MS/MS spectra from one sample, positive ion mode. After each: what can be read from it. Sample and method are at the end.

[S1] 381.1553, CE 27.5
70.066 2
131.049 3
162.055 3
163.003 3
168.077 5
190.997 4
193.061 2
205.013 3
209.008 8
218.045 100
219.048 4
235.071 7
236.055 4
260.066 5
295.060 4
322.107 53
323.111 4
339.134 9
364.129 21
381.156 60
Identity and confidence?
Best ion formula, uncertain: C20H21N4O4+. (p = 0.58).
Candidates, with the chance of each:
  0.08 COCCOc1c(O)ccc2c(C(=O)N=C(N)N)cc(-c3ccccc3)nc12 as [M+H]+ (in silico)
  0.05 9-amino-CPT, CCC1(O)C(=O)OCc2c1cc1n(c2=O)Cc2cc3c(N)cccc3nc2-1 as [M+NH4]+
  0.03 COCCOc1ccc(O)c2c(C(=O)N=C(N)N)cc(-c3ccccc3)nc12 as [M+H]+ (in silico)
  0.84 none of these
Fragment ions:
  168.077 C7H10N3O2+
  218.045 C11H8NO4+
  235.071 C11H11N2O4+
  260.066 C12H10N3O4+
  322.107 C19H16NO4+ (loss of CH5N3)
  339.134 C19H19N2O4+ (loss of CH2N2)
  364.129 C20H18N3O4+ (loss of NH3)
  381.156 precursor

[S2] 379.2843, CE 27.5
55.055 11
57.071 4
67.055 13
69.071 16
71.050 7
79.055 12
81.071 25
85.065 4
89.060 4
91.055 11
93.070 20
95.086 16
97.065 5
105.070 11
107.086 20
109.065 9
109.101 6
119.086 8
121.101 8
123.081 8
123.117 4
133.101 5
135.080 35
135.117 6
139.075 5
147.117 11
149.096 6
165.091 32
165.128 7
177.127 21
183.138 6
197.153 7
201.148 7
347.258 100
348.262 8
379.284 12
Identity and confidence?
C23H39O4+; most likely C23H38O4 as [M+H]+. No structure assigned. (p = 0.81).
Fragment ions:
  55.055 C4H7+
  57.071 C4H9+
  67.055 C5H7+
  69.071 C5H9+
  71.050 C4H7O+
  79.055 C6H7+
  81.071 C6H9+
  85.065 C5H9O+
  91.055 C7H7+
  93.070 C7H9+
  95.086 C7H11+
  97.065 C6H9O+
  105.070 C8H9+
  107.086 C8H11+
  109.065 C7H9O+
  109.101 C8H13+
  119.086 C9H11+
  121.101 C9H13+
  123.081 C8H11O+
  123.117 C9H15+
  133.101 C10H13+
  135.080 C9H11O+
  135.117 C10H15+
  139.075 C8H11O2+
  147.117 C11H15+
  149.096 C10H13O+
  165.091 C10H13O2+
  165.128 C11H17O+
  177.127 C12H17O+
  183.138 C11H19O2+
  197.153 C12H21O2+
  201.148 C11H21O3+
  347.258 C22H35O3+ (loss of CH4O)
  379.284 precursor

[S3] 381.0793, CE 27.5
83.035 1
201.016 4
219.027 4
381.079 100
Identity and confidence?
C15H18NaO10+; most likely C15H18O10 as [M+Na]+. No structure assigned. (p = 0.74).
Fragment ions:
  201.016 C9H6NaO4+
  219.027 C9H8NaO5+
  381.079 precursor

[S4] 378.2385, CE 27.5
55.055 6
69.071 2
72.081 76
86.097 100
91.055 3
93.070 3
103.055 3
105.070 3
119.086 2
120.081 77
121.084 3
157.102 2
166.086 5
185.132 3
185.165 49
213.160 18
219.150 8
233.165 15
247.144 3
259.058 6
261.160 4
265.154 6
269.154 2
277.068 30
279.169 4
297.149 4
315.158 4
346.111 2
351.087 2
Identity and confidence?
[M+H]+ of C20H31N3O4; a weak lead is Val-Ile-Phe, CCC(C)C(NC(=O)C(N)C(C)C)C(=O)NC(Cc1ccccc1)C(=O)O or something close to it. Likely class: Polypeptides. (p = 0.52).
Candidates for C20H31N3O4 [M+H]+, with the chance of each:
  0.19 Val-Leu-Phe, CC(C)CC(NC(=O)C(N)C(C)C)C(=O)NC(Cc1ccccc1)C(=O)O
  0.08 Val-Ile-Phe, CCC(C)C(NC(=O)C(N)C(C)C)C(=O)NC(Cc1ccccc1)C(=O)O
  0.73 none of these
Fragment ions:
  55.055 C4H7+
  72.081 C4H10N+
  86.097 C5H12N+
  120.081 C8H10N+
  166.086 C9H12NO2+
  185.165 C10H21N2O+
  213.160 C11H21N2O2+
  219.150 C13H19N2O+
  233.165 C14H21N2O+

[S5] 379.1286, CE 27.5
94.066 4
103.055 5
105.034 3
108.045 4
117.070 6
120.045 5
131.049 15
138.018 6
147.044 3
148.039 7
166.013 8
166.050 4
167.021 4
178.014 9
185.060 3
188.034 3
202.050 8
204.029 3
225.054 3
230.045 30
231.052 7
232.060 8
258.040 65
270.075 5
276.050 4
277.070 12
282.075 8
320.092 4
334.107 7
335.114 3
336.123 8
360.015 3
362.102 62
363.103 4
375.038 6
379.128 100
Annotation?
Best ion formula, uncertain: C21H19N2O5+. (p = 0.83).
Fragment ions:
  94.066 C6H8N+
  103.055 C8H7+
  105.034 C7H5O+
  108.045 C6H6NO+
  117.070 C9H9+
  120.045 C7H6NO+
  131.049 C9H7O+
  138.018 C6H4NO3+
  147.044 C9H7O2+
  148.039 C8H6NO2+
  166.013 C7H4NO4+
  166.050 C8H8NO3+
  185.060 C12H9O2+
  188.034 C10H6NO3+
  202.050 C11H8NO3+
  204.029 C10H6NO4+
  225.054 C14H9O3+
  230.045 C12H8NO4+
  232.060 C12H10NO4+
  258.040 C13H8NO5+
  320.092 C19H14NO4+ (loss of C2H5NO)
  334.107 C20H16NO4+ (loss of CH3NO)
  336.123 C20H18NO4+ (loss of HNCO)
  362.102 C21H16NO5+ (loss of NH3)
  379.128 precursor

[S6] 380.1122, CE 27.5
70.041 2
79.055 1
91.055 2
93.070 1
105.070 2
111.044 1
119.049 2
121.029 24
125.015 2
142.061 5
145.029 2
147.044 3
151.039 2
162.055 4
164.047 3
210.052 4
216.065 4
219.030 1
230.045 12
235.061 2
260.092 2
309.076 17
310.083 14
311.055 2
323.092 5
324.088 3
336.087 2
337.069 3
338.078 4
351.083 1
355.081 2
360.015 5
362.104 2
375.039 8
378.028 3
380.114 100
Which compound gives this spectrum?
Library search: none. Tentative formulas, best first: C13H22N3O8S+ 0.83. Top candidate: [M+H]+ of C13H21N3O8S. Assuming C13H22N3O8S+: fragments: 336.087 C11H18N3O7S+, 323.092 C11H19N2O7S+, 311.055 C9H15N2O8S+, 309.076 C10H17N2O7S+, 260.092 C6H18N3O6S+, 235.061 C12H11O5+, 219.030 C11H7O5+, 210.052 C8H8N3O4+, 162.055 C9H8NO2+, 151.039 C8H7O3+, 147.044 C9H7O2+, 145.029 C9H5O2+, 142.061 C5H8N3O2+, 121.029 C7H5O2+, 119.049 C8H7O+, 111.044 C6H7O2+, 105.070 C8H9+, 93.070 C7H9+, 91.055 C7H7+, 79.055 C6H7+.

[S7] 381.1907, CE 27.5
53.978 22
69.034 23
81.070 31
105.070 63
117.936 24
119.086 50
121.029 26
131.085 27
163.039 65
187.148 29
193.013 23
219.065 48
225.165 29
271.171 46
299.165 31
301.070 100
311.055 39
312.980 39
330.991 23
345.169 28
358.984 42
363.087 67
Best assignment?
Best ion formula, uncertain: C20H29O7+. (p = 0.81).
Fragment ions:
  69.034 C4H5O+
  81.070 C6H9+
  105.070 C8H9+
  119.086 C9H11+
  121.029 C7H5O2+
  131.085 C10H11+
  163.039 C9H7O3+
  187.148 C14H19+
  193.013 C9H5O5+
  219.065 C12H11O4+
  299.165 C19H23O3+ (loss of CH6O4)
  345.169 C20H25O5+ (loss of 2 H2O)

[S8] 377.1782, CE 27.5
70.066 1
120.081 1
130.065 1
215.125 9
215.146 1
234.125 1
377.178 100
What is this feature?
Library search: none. Formula: undetermined. Mass differences fit C6H10O5 to 215.125. By mass alone: 130.065 C9H8N+, 120.081 C8H10N+, 70.066 C4H8N+.

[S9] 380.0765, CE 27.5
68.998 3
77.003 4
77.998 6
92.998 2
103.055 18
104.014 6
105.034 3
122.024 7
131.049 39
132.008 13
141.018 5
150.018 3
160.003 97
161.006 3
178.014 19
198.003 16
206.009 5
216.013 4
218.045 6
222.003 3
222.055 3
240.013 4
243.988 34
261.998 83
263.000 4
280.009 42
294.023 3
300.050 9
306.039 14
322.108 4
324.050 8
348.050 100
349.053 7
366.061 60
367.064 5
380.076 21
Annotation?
C20H14NO7+; most likely C20H13NO7 as [M+H]+. No structure assigned. (p = 0.79).
Candidates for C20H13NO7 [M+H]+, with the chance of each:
  0.38 COC(=O)c1cc2c(ccc3ccc(OC)c(N4C(=O)C=CC4=O)c32)oc1=O
  0.25 COC(=O)c1cc2cc3ccc(OC)c(N4C(=O)C=CC4=O)c3cc2oc1=O
  0.37 none of these
Fragment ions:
  77.998 C4NO+
  103.055 C8H7+
  122.024 C6H4NO2+
  131.049 C9H7O+
  141.018 C6H5O4+
  198.003 C7H4NO6+
  218.045 C11H8NO4+
  300.050 C15H10NO6+ (loss of C5H4O)
  324.050 C17H10NO6+ (loss of C3H4O)
  348.050 C19H10NO6+ (loss of CH4O)
  366.061 C19H12NO7+ (loss of CH2)
  380.076 precursor

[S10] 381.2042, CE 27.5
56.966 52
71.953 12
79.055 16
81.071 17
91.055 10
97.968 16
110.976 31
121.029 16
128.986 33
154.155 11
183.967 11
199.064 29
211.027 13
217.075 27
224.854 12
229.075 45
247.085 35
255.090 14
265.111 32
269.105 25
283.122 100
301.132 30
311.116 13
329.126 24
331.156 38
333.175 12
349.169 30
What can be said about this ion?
Reads as metal adduct ion. (p = 0.50).

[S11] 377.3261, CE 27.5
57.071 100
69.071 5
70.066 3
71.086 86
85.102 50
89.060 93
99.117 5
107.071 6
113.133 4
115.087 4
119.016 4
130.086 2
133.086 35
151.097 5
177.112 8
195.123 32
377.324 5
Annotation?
[M+H]+ of C21H44O5; a weak lead is 2-[2-[2-(2-tridecoxyethoxy)ethoxy]ethoxy]ethanol, CCCCCCCCCCCCCOCCOCCOCCOCCO or something close to it. Likely class: Organooxygen compounds. (p = 0.58).
Candidates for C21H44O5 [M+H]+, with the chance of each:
  0.58 2-[2-[2-(2-tridecoxyethoxy)ethoxy]ethoxy]ethanol, CCCCCCCCCCCCCOCCOCCOCCOCCO
  0.42 none of these
Fragment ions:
  57.071 C4H9+
  69.071 C5H9+
  71.086 C5H11+
  85.102 C6H13+
  99.117 C7H15+
  107.071 C4H11O3+
  113.133 C8H17+
  151.097 C6H15O4+
  195.123 C8H19O5+
  377.324 precursor

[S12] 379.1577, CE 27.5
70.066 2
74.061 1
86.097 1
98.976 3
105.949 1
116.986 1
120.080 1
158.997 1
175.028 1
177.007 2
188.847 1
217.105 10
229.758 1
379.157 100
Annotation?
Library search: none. Formula: undetermined. Mass differences fit C6H10O5 to 217.105. By mass alone: 86.097 C5H12N+.

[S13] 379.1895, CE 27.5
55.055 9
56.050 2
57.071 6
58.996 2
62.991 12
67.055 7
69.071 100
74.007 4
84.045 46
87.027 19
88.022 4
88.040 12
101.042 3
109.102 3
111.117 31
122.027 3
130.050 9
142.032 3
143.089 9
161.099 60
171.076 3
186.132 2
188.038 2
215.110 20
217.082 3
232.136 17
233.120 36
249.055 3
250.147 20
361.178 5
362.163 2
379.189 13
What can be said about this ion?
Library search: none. Formula: undetermined. Mass differences fit C5H7NO3 to 250.147. By mass alone: 130.050 C5H8NO3+, 111.117 C8H15+, 88.040 C3H6NO2+, 84.045 C4H6NO+.

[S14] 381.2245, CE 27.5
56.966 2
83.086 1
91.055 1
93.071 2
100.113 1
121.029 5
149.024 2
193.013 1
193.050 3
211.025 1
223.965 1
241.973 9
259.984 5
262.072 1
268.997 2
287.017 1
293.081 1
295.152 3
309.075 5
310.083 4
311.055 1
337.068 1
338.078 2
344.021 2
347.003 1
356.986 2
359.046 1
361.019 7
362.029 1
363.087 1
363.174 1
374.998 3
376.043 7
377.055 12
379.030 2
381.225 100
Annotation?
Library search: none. Formula: undetermined. By mass alone: 100.113 C6H14N+, 91.055 C7H7+, 83.086 C6H11+.

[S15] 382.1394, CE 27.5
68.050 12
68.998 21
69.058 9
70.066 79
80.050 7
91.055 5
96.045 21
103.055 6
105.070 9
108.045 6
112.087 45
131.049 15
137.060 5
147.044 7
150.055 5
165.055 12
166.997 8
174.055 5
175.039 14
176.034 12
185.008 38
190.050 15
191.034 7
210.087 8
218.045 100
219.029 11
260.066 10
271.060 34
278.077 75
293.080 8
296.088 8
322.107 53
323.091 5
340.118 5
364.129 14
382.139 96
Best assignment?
Best ion formula, uncertain: C20H20N3O5+. (p = 0.55).
Fragment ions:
  68.050 C4H6N+
  68.998 C3HO2+
  70.066 C4H8N+
  80.050 C5H6N+
  91.055 C7H7+
  96.045 C5H6NO+
  103.055 C8H7+
  105.070 C8H9+
  108.045 C6H6NO+
  112.087 C5H10N3+
  131.049 C9H7O+
  137.060 C8H9O2+
  147.044 C9H7O2+
  150.055 C8H8NO2+
  165.055 C9H9O3+
  174.055 C10H8NO2+
  175.039 C10H7O3+
  176.034 C9H6NO3+
  185.008 C5H3N3O5+•
  190.050 C10H8NO3+
  191.034 C10H7O4+
  210.087 C9H12N3O3+
  218.045 C11H8NO4+
  219.029 C11H7O5+
  260.066 C12H10N3O4+
  271.060 C15H11O5+
  278.077 C12H12N3O5+
  293.080 C18H13O4+ (loss of C2H7N3O)
  322.107 C19H16NO4+ (loss of CH4N2O)
  323.091 C19H15O5+ (loss of CH5N3)
  340.118 C19H18NO5+ (loss of CH2N2)
  364.129 C20H18N3O4+ (loss of H2O)
  382.139 precursor

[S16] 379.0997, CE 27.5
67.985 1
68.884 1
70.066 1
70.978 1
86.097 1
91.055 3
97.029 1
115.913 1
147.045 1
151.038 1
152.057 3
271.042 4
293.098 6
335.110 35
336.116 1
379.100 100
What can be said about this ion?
[M+Na]+ of C16H20O9; a weak lead is O=C(O)CC(=O)OCC1OC(OCc2ccccc2)C(O)C(O)C1O or something close to it. (p = 0.64).
Candidates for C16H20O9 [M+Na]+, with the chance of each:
  0.64 O=C(O)CC(=O)OCC1OC(OCc2ccccc2)C(O)C(O)C1O
  0.03 Cc1ccc(OC2OC(COC(=O)CC(=O)O)C(O)C(O)C2O)cc1 (in silico)
  0.33 none of these
Fragment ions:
  91.055 C7H7+
  97.029 C5H5O2+
  147.045 C9H7O2+
  335.110 C15H20NaO7+ (loss of CO2)
  379.100 precursor

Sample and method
Study organism: Scutellaria barbata
Mass spectrometer: Q Exactive
Data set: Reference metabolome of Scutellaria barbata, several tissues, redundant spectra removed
